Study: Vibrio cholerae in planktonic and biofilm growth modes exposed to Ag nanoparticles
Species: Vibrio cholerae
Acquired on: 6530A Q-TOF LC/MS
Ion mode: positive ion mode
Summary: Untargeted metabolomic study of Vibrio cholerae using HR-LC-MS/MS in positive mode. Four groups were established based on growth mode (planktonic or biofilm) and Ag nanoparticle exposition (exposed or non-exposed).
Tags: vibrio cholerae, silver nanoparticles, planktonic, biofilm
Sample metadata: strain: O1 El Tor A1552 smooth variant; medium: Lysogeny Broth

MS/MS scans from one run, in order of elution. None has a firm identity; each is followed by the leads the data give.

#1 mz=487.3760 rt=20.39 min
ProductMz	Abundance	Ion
55.0525	10
67.0524	11
69.0681	13
81.0698	15	C6H9+
83.0853	20	C6H11+
95.0866	14
97.0979	9
107.0785	12
139.1084	9
163.1455	27
180.1732	100	C12H22N+
198.1864	9
208.1686	84	C13H22NO+
226.1806	100	C13H24NO2+
Ion formula probably C26H51N2O6+.

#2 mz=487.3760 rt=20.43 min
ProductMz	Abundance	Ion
55.0519	23
81.0699	15	C6H9+
83.0859	16	C6H11+
86.0562	14
95.0838	20
97.1023	10
100.0742	14	C5H10NO+
163.1468	42	C12H19+
173.1300	11
180.1731	50	C12H22N+
181.1594	9	C12H21O+
198.1854	9	C12H24NO+
208.1678	100	C13H22NO+
226.1799	99	C13H24NO2+
Ion formula probably C26H51N2O6+.

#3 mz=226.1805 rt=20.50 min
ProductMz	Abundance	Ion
55.0547	72	C4H7+
67.0543	100	C5H7+
69.0672	23
81.0692	90	C6H9+
83.0846	37	C6H11+
93.0654	21
95.0822	54
114.0857	44
121.1002	47	C9H13+
125.0933	26
131.0860	21	C10H11+
173.1264	32
180.1717	56
208.1697	35	C13H22NO+
Ion C13H24NO2+, likely [M+H]+ of C13H23NO2; structure open.

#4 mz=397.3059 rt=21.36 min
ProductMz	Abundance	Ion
83.0767	8
107.0870	14
111.0820	4
121.1024	6
135.1121	10	C5H15N2O2+
168.1435	7
175.1453	5
182.1529	23	C11H20NO+
196.1568	10
209.2052	11
210.1842	100	C13H24NO+
227.2070	16
327.2219	14
344.2220	12
Ion formula probably C22H41N2O4+.
Chance of each structure for C22H40N2O4 [M+H]+: 2-[[(Z)-13-(heptanoylamino)tridec-8-enoyl]amino]acetic acid, CCCCCCC(=O)NCCCCC=CCCCCCCC(=O)NCC(=O)O 0.34; not listed 0.66

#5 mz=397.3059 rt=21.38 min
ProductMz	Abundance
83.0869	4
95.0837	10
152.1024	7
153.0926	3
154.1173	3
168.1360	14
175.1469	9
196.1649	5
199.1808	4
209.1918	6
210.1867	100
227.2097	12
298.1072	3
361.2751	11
Ion formula C22H41N2O4+; adduct and structure open. This scan alone may not settle the call.

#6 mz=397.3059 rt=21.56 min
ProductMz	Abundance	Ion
55.0494	9
69.0724	3
81.0669	7
97.0973	23
124.1046	4
154.1217	3
170.1101	3
171.1010	7	C9H15O3+
181.1588	10	C12H21O+
182.1536	12	C11H20NO+
209.2047	4
210.1857	100	C13H24NO+
227.2129	4	C13H27N2O+
361.2844	8	C22H37N2O2+
Ion formula probably C22H41N2O4+.
Chance of each structure for C22H40N2O4 [M+H]+: 2-[[(Z)-13-(heptanoylamino)tridec-8-enoyl]amino]acetic acid, CCCCCCC(=O)NCCCCC=CCCCCCCC(=O)NCC(=O)O 0.16; not listed 0.84

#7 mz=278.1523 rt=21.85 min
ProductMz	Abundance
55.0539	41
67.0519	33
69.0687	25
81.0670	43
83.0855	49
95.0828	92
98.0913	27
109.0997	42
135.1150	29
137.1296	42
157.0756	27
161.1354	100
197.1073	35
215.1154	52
Small ions: 83.0855 C6H11+, 69.0687 C5H9+, 55.0539 C4H7+. No formula scored well. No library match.

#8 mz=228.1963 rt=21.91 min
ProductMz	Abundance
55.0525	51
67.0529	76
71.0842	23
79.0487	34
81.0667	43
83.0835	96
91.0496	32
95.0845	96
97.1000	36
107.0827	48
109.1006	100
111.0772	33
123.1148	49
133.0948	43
Ion formula C13H26NO2+; adduct and structure open. Much of the strong signal is not assigned to this ion.

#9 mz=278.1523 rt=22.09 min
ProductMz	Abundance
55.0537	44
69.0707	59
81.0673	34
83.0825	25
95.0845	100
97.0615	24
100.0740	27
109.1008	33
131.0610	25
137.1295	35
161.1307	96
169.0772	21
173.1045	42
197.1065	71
Small ions: 109.1008 C8H13+, 69.0707 C5H9+, 55.0537 C4H7+. Candidate ion formulas, none certain: C14H20N3O3+, score 0.50. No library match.

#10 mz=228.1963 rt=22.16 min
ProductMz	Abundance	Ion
55.0522	9
57.0674	10
67.0551	33	C5H7+
69.0694	22	C5H9+
81.0694	46	C6H9+
83.0841	53	C6H11+
93.0710	29
95.0852	100	C7H11+
97.0978	18
99.0766	10
109.0983	30
119.0874	13
123.1174	10	C9H15+
175.1516	20
Ion formula C13H26NO2+; adduct and structure open. Class: Fatty Acyls. This scan alone may not settle the call.

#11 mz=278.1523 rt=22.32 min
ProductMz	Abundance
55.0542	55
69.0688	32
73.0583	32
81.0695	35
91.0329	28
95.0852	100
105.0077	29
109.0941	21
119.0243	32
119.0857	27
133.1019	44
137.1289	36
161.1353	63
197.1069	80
Small ions: 133.1019 C10H13+, 119.0857 C9H11+, 95.0852 C7H11+, 81.0695 C6H9+, 69.0688 C5H9+, 55.0542 C4H7+. No formula scored well. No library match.

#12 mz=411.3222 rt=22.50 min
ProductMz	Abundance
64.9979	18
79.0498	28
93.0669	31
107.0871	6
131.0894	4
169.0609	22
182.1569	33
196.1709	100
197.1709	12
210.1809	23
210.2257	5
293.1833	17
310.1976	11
Ion formula probably C23H43N2O4+. This scan alone may not settle the call.

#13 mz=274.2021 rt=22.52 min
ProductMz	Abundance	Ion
55.0562	27
67.0540	6	C5H7+
69.0742	7
76.0395	100	C2H6NO2+
83.0859	48	C6H11+
97.0990	20
121.1030	17
139.1275	12
163.1366	5
Ion C14H28NO4+, likely [M+H]+ of C14H27NO4; structure open. Class: Carboxylic acids and derivatives. This scan alone may not settle the call.

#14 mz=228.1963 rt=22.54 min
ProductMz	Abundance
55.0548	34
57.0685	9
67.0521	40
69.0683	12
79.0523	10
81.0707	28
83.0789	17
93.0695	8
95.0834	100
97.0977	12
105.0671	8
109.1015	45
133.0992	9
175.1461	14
Ion formula C13H26NO2+; adduct and structure open. This scan alone may not settle the call. Much of the strong signal is not assigned to this ion.

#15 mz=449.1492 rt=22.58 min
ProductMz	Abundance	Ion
57.0711	28
65.0378	55	C5H5+
83.0477	37	C5H7O+
105.0697	10	C8H9+
133.0066	5
133.0595	9
141.0726	22
147.1170	29	C11H15+
163.0145	59	C5H8O4P+
260.9969	16
313.1201	5	C15H22O5P+
337.0255	100
393.0870	54	C15H23O8P2+
Ion formula probably C19H31O8P2+.
Chance of each structure for C19H30O8P2 [M+H]+: CC(C)(C)c1ccc(OP2(=O)OCC3(COP(=O)(O)OC3)CO2)c(C(C)(C)C)c1 0.51; not listed 0.49

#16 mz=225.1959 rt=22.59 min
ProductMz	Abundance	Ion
79.0616	6
81.0630	9
83.0789	4
93.0628	5
95.0833	18
108.0902	6
121.1018	16	C9H13+
124.1100	45
152.1403	20
180.1727	100	C12H22N+
208.1694	57	C13H22NO+
Ion C13H25N2O+, likely [M+H]+ of C13H24N2O; structure open.
Chance of each structure for C13H24N2O [M+H]+: 1-butyl-3-azabicyclo[3.3.1]nonane-7-carboxamide, CCCCC12CNCC(CC(C(N)=O)C1)C2 0.14; not listed 0.86

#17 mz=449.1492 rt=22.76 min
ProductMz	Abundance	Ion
57.0697	73	C4H9+
65.0382	29	C5H5+
83.0499	17	C5H7O+
147.1267	18
181.0190	12
181.0506	5
244.1379	26
260.9941	48
337.0237	100	C11H15O8P2+
337.4130	8
393.0838	62	C15H23O8P2+
[M+H]+ of C19H30O8P2; best candidate, uncertain: CC(C)(C)c1ccc(OP2(=O)OCC3(COP(=O)(O)OC3)CO2)c(C(C)(C)C)c1.
Chance of each structure for C19H30O8P2 [M+H]+: CC(C)(C)c1ccc(OP2(=O)OCC3(COP(=O)(O)OC3)CO2)c(C(C)(C)C)c1 0.52; not listed 0.48

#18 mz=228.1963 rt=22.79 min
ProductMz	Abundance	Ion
55.0543	23	C4H7+
67.0548	56	C5H7+
69.0661	16
81.0697	100	C6H9+
85.0608	14
95.0832	54
109.0984	49
111.0808	36	C7H11O+
111.1092	18
123.0804	16	C8H11O+
123.1144	14
133.1007	18	C10H13+
137.0924	17
175.1438	22
Ion formula C13H26NO2+; adduct and structure open. This scan alone may not settle the call.

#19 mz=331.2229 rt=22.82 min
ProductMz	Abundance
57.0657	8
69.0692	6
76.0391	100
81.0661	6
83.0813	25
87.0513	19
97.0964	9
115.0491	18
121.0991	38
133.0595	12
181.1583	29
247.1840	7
Small ions: 115.0491 C4H7N2O2+, 76.0391 C2H6NO2+, 69.0692 C5H9+. No formula scored well. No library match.

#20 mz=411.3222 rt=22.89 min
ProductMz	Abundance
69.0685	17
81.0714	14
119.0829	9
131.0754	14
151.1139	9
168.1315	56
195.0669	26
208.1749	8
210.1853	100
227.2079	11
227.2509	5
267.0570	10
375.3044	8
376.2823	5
Ion formula probably C23H43N2O4+.

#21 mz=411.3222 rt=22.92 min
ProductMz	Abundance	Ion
56.0475	24
79.0521	6
123.0803	17	C8H11O+
166.1234	11	C10H16NO+
168.1346	28
182.1551	8
185.1671	6
196.1628	9
201.0868	3
210.1848	100	C13H24NO+
263.2160	21
375.3060	10
Ion formula probably C23H43N2O4+. This scan alone may not settle the call.

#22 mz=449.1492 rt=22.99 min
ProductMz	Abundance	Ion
57.0679	29
83.0495	6	C5H7O+
91.0509	12
133.0628	4
135.0828	5
161.1241	5
163.0186	25
173.0861	4
337.0221	100	C11H15O8P2+
341.3752	4
393.0799	12
Ion formula probably C19H31O8P2+. This scan alone may not settle the call.
Chance of each structure for C19H30O8P2 [M+H]+: CC(C)(C)c1ccc(OP2(=O)OCC3(COP(=O)(O)OC3)CO2)c(C(C)(C)C)c1 0.32; not listed 0.68

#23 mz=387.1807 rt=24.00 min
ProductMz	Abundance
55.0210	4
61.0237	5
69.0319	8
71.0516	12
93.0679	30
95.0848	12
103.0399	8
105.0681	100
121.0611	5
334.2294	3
Ion formula C22H27O6+; adduct and structure open. This scan alone may not settle the call. Much of the strong signal is not assigned to this ion.

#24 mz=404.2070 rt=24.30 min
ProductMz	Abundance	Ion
57.0348	9
69.0348	10
85.0234	16
105.0684	100	C8H9+
107.0877	3
111.0448	13	C6H7O2+
119.0391	5
121.0619	40
Ion formula probably C22H30NO6+. Another ion of the same compound would help confirm this.

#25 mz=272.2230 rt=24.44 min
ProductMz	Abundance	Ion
57.0692	26	C4H9+
83.0847	100	C6H11+
85.0985	20
95.0860	21	C7H11+
109.0984	30
121.1007	30	C9H13+
123.1182	29
135.1159	61	C10H15+
138.1282	27	C9H16N+
149.1308	21	C11H17+
152.1393	23
191.1802	56	C14H23+
208.2056	28	C14H26N+
236.2016	23	C15H26NO+
Ion formula C15H30NO3+; adduct and structure open. This scan alone may not settle the call.

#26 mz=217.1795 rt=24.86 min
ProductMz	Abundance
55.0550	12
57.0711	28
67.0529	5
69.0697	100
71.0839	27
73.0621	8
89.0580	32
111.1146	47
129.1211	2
Ion formula C12H25O3+; adduct and structure open. This scan alone may not settle the call.

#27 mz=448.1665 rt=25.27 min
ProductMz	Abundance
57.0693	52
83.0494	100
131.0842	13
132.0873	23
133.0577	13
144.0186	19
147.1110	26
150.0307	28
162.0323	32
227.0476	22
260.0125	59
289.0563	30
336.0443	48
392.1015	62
Neutral losses: C4H8 to 392.1015. Small ions: 147.1110 C6H15N2O2+, 57.0693 C4H9+. Candidate ion formulas, none certain: C20H26N5O5S+, score 0.15. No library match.

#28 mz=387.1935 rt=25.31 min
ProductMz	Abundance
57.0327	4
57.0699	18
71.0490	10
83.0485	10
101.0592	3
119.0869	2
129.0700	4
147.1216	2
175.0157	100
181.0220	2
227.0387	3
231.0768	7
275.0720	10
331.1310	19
Neutral losses: C4H8 to 331.1310. Small ions: 57.0699 C4H9+. Candidate ion formulas, none certain: C24H28NaO3+, score 0.10. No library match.

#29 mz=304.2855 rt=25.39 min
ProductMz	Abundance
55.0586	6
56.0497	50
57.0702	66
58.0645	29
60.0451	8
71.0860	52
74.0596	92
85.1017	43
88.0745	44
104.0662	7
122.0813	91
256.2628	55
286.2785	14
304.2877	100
Candidate ion formulas, none certain: C17H38NO3+, score 0.90. If right, neutral C17H37NO3, [M+H]+. Under C17H38NO3+: assigned ions: 256.2628 C16H34NO+, 122.0813 C4H12NO3+, 88.0745 C4H10NO+, 85.1017 C6H13+, 74.0596 C3H8NO+, 71.0860 C5H11+, 60.0451 C2H6NO+, 58.0645 C3H8N+, 57.0702 C4H9+, 56.0497 C3H6N+. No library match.
